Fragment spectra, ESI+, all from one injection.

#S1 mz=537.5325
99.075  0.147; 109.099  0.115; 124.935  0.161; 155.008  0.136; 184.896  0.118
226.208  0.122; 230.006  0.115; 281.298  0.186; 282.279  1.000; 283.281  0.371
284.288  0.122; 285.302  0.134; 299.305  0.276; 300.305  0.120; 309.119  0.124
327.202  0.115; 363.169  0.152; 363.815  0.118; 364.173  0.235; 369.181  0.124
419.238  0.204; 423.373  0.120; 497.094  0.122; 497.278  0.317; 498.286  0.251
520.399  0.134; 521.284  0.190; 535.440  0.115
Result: The ion is C34H69N2O2+. A better scan would help confirm this. Much of the strong signal is not assigned to this ion. RT = 626 s

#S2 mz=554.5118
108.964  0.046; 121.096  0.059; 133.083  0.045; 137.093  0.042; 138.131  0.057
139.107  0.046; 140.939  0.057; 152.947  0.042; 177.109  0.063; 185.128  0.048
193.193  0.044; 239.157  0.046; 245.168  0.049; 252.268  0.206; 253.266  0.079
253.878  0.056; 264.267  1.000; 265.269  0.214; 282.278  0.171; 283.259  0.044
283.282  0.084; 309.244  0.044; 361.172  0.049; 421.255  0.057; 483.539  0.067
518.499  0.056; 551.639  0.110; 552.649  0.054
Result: Probably Cer 34:1;O3, C34H67NO4, as [M+H]+. Confidence 0.75. RT = 711 s.
Peak assignments: 193.193: C14H25+; 252.268: C17H34N+; 264.267: C18H34N+; 282.278: C18H36NO+

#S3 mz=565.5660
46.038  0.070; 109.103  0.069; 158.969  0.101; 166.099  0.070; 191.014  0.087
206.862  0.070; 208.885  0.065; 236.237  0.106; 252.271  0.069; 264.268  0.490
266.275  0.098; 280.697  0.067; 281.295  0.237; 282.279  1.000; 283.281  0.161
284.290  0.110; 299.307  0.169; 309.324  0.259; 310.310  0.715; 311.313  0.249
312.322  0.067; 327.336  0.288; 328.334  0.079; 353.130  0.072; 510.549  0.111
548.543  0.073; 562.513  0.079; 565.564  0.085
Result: Best ion formula, uncertain: C36H73N2O2+. Confidence 0.82. RT = 701 s.
Peak assignments: 236.237: C16H30N+; 264.268: C18H34N+; 281.295: C18H37N2+; 282.279: C18H36NO+; 309.324: C20H41N2+; 310.310: C20H40NO+; 312.322: C20H42NO+; 327.336: C20H43N2O+; 548.543: C36H70NO2+ (loss of NH3); 565.564: C36H73N2O2+ (precursor)
Chance of each structure for C36H72N2O2 [M+H]+: 0.29 N-[2-(hexadecanoylamino)ethyl]octadecanamide, CCCCCCCCCCCCCCCCCC(=O)NCCNC(=O)CCCCCCCCCCCCCCC; 0.10 N-[4-(hexadecanoylamino)butyl]hexadecanamide, CCCCCCCCCCCCCCCC(=O)NCCCCNC(=O)CCCCCCCCCCCCCCC; 0.61 something else

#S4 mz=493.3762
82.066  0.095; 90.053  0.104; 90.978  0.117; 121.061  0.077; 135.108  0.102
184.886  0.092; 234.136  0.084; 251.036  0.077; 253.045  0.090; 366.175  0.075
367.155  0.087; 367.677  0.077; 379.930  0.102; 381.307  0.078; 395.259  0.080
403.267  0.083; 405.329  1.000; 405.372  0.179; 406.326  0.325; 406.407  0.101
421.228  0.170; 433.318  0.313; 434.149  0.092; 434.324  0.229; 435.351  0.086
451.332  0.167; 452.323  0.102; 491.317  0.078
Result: Small ions: 82.066 C5H8N+. RT = 628 s

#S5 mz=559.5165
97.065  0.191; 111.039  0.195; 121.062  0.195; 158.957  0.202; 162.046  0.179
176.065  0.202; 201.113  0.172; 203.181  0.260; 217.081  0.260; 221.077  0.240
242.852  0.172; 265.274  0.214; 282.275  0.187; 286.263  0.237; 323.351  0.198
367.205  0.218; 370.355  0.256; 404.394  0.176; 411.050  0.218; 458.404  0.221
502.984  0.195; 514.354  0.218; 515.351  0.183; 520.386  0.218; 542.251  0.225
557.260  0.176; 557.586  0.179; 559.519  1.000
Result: Best ion formula, uncertain: C34H68N2NaO2+. This ion alone may not settle the call. Much of the strong signal is not assigned to this ion. RT = 697 s

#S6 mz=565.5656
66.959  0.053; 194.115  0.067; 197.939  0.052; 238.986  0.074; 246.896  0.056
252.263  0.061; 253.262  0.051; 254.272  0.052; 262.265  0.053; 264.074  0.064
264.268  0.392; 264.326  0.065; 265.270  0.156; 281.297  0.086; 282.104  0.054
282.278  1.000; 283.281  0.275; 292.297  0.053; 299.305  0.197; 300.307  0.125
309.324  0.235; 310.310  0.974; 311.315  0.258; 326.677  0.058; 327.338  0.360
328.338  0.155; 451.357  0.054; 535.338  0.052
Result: Tentatively N-[2-(hexadecanoylamino)ethyl]octadecanamide, CCCCCCCCCCCCCCCCCC(=O)NCCNC(=O)CCCCCCCCCCCCCCC or a related isomer (C36H72N2O2, [M+H]+). Confidence 0.69. RT = 661 s.
Peak assignments: 253.262: C16H33N2+; 264.268: C18H34N+; 282.278: C18H36NO+; 292.297: C20H38N+; 299.305: C18H39N2O+; 309.324: C20H41N2+; 310.310: C20H40NO+; 327.338: C20H43N2O+
Chance of each structure for C36H72N2O2 [M+H]+: 0.69 N-[2-(hexadecanoylamino)ethyl]octadecanamide, CCCCCCCCCCCCCCCCCC(=O)NCCNC(=O)CCCCCCCCCCCCCCC; 0.31 something else

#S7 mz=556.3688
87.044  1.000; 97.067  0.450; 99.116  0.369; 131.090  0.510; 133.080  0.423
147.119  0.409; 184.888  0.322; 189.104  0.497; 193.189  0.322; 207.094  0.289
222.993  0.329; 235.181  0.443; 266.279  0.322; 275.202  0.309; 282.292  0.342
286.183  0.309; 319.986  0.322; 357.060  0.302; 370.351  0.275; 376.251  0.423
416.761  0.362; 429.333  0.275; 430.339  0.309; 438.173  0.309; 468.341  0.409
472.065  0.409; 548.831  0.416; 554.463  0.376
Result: Small ions: 99.116 C7H15+, 87.044 C4H7O2+. RT = 660 s

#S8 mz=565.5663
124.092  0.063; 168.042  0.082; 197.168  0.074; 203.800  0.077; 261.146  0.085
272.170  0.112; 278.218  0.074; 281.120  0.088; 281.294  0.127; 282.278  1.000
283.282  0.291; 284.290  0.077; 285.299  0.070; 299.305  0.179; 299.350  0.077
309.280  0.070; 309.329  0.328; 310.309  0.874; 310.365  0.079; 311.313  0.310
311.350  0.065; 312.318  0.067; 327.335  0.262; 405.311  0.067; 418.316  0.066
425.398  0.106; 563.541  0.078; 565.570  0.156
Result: Tentatively N-[2-(hexadecanoylamino)ethyl]octadecanamide, CCCCCCCCCCCCCCCCCC(=O)NCCNC(=O)CCCCCCCCCCCCCCC or a related isomer (C36H72N2O2, [M+H]+). A better scan would help confirm this. Confidence 0.69. RT = 629 s.
Peak assignments: 281.294: C18H37N2+; 282.278: C18H36NO+; 299.305: C18H39N2O+; 309.280: C20H37O2+; 310.309: C20H40NO+; 327.335: C20H43N2O+; 565.570: C36H73N2O2+ (precursor)
Chance of each structure for C36H72N2O2 [M+H]+: 0.69 N-[2-(hexadecanoylamino)ethyl]octadecanamide, CCCCCCCCCCCCCCCCCC(=O)NCCNC(=O)CCCCCCCCCCCCCCC; 0.31 something else

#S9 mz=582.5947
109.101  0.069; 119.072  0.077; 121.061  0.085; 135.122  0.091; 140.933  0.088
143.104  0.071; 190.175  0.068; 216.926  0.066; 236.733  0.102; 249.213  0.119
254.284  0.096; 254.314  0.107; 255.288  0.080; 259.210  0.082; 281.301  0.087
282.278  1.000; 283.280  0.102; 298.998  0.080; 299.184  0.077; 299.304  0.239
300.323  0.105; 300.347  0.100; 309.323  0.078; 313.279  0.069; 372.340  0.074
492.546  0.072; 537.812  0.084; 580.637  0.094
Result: Best ion formula, uncertain: C36H76N3O2+. This ion alone may not settle the call. Confidence 0.82. RT = 640 s.
Peak assignments: 109.101: C8H13+; 254.284: C17H36N+; 282.278: C18H36NO+; 299.304: C18H39N2O+; 300.323: C19H42NO+; 309.323: C20H41N2+; 492.546: C34H70N+ (loss of C2H6N2O2)

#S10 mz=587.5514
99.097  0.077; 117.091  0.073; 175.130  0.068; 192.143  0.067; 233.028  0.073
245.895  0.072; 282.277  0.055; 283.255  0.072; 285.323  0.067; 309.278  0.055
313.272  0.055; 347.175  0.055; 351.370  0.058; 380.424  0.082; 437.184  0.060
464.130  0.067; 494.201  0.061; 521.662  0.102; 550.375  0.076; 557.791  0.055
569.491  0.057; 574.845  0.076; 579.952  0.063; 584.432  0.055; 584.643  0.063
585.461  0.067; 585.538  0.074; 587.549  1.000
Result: Best ion formula, uncertain: C36H72N2NaO2+. This ion alone may not settle the call. RT = 668 s

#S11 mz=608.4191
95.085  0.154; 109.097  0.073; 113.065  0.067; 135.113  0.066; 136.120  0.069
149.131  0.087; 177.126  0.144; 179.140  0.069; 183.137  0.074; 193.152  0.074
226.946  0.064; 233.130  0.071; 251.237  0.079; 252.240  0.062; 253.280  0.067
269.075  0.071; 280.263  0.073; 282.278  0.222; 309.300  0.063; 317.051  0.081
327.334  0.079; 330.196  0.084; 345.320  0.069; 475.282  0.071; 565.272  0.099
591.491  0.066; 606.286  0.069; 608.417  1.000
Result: Best ion formula, uncertain: C36H60NNaO3P+. This ion alone may not settle the call. RT = 704 s

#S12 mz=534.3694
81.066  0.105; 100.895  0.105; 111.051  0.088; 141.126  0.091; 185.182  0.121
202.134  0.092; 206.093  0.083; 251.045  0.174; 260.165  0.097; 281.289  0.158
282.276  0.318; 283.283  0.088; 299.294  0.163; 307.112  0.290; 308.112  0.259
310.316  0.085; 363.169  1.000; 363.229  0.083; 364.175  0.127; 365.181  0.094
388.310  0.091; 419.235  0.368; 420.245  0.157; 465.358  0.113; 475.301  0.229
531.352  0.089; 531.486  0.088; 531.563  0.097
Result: Best ion formula, uncertain: C31H53NO4P+. A better scan would help confirm this. Confidence 0.74. RT = 624 s.
Peak assignments: 141.126: C9H17O+; 206.093: C8H17NO3P+; 251.045: C12H12O4P+; 282.276: C18H36NO+; 363.169: C20H28O4P+; 419.235: C24H36O4P+

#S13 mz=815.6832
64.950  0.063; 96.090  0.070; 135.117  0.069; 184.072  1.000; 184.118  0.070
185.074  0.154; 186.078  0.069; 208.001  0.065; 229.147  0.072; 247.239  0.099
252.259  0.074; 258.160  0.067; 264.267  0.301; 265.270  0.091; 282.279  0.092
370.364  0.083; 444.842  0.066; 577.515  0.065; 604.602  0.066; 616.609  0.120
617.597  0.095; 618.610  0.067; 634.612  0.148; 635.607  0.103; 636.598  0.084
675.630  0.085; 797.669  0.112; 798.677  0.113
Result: Precursor loses H2O to 797.669. Small ions: 135.117 C10H15+. RT = 625 s

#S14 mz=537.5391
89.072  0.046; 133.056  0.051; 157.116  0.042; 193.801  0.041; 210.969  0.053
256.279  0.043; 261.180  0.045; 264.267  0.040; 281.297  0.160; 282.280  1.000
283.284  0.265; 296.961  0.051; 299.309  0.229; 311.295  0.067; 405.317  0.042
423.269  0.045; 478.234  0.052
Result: Tentatively N-[2-(hexadecanoylamino)ethyl]hexadecanamide, CCCCCCCCCCCCCCCC(=O)NCCNC(=O)CCCCCCCCCCCCCCC or a related isomer (C34H68N2O2, [M+H]+). Likely class: Fatty Acyls. Confidence 0.67. RT = 666 s.
Peak assignments: 89.072: C3H9N2O+; 264.267: C18H34N+; 282.280: C18H36NO+; 311.295: C20H39O2+
Chance of each structure for C34H68N2O2 [M+H]+: 0.67 N-[2-(hexadecanoylamino)ethyl]hexadecanamide, CCCCCCCCCCCCCCCC(=O)NCCNC(=O)CCCCCCCCCCCCCCC; 0.33 something else

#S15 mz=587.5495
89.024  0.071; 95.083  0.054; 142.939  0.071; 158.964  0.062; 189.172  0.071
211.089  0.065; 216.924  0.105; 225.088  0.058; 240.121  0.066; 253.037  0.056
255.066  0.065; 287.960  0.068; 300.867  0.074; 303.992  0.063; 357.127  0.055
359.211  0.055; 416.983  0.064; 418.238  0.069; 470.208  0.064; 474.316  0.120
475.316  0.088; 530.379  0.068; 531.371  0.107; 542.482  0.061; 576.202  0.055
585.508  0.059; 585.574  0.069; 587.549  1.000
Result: Best ion formula, uncertain: C36H72N2NaO2+. This ion alone may not settle the call. RT = 701 s

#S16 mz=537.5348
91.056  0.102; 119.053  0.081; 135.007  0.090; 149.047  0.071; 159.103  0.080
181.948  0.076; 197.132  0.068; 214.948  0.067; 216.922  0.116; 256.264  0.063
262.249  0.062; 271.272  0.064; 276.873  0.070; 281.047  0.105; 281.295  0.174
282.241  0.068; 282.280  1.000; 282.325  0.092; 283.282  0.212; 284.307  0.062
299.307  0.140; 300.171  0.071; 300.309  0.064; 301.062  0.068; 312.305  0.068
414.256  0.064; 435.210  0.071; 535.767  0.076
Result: Best ion formula, uncertain: C34H69N2O2+. Confidence 0.58. RT = 697 s.
Peak assignments: 256.264: C16H34NO+; 271.272: C16H35N2O+; 281.295: C18H37N2+; 282.241: C17H32NO2+; 282.280: C18H36NO+; 299.307: C18H39N2O+
Chance of each structure for C34H68N2O2 [M+H]+: 0.29 N-[2-(hexadecanoylamino)ethyl]hexadecanamide, CCCCCCCCCCCCCCCC(=O)NCCNC(=O)CCCCCCCCCCCCCCC; 0.04 2-hexyl-N-[2-(2-hexyldecanoylamino)ethyl]decanamide, CCCCCCCCC(CCCCCC)C(=O)NCCNC(=O)C(CCCCCC)CCCCCCCC; 0.67 something else

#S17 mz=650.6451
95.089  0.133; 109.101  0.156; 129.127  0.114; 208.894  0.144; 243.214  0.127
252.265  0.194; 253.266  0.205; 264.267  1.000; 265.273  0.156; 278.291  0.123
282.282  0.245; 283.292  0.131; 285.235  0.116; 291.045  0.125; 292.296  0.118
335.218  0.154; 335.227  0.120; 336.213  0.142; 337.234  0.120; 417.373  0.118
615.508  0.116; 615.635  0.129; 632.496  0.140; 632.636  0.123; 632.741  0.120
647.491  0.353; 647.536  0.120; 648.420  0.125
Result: Likely formula C42H83NO3 ([M+H]+, ion C42H84NO3+). Much of the strong signal is not assigned to this ion. RT = 639 s

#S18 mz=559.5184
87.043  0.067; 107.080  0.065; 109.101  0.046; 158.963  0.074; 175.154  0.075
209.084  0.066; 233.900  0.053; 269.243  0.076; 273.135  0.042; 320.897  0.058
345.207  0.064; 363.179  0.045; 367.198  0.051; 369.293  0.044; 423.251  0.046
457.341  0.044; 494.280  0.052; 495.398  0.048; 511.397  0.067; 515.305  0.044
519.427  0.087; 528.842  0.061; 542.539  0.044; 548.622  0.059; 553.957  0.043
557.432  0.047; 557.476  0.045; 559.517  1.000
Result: Best ion formula, uncertain: C34H68N2NaO2+. This ion alone may not settle the call. RT = 632 s

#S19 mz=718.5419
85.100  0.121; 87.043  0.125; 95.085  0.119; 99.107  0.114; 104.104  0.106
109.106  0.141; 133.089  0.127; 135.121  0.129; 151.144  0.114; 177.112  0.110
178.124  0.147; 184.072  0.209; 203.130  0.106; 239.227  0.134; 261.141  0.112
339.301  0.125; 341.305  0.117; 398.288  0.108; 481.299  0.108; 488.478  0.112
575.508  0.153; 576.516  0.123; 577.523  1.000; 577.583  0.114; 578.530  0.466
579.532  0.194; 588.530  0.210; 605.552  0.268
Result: Best ion formula, uncertain: C39H77NO8P+. RT = 666 s

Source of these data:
Organism listed for the study: Homo sapiens
Mass spectrometer: maXis
Preparation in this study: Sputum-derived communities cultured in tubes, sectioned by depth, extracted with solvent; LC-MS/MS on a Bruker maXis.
Run details: material: sputum culture section
Title: 3D WinCF Tubes
Repository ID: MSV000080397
